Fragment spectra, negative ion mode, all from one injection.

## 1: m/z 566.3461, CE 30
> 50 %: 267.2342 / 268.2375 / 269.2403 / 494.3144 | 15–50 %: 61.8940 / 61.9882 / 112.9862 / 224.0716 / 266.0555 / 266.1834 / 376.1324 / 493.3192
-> The ion is C27H53NO9P-. This scan alone may not settle the call. Retention 169 s.

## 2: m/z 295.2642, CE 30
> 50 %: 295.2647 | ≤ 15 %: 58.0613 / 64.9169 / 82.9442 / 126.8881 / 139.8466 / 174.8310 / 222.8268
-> The ion is C19H35O2-. This scan alone may not settle the call. The spectrum may be mixed. Retention 169 s.

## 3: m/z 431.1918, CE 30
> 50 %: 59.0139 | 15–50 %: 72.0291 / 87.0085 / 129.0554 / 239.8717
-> Tentative composition C20H31O10-. (p = 0.90) The spectrum may be mixed. Retention 169 s.
Assigned peaks: 59.0139 C2H3O2-; 87.0085 C3H3O3-; 129.0554 C6H9O3-

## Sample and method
MS platform: Thermo Orbitrap ID-X Tribrid
Preparation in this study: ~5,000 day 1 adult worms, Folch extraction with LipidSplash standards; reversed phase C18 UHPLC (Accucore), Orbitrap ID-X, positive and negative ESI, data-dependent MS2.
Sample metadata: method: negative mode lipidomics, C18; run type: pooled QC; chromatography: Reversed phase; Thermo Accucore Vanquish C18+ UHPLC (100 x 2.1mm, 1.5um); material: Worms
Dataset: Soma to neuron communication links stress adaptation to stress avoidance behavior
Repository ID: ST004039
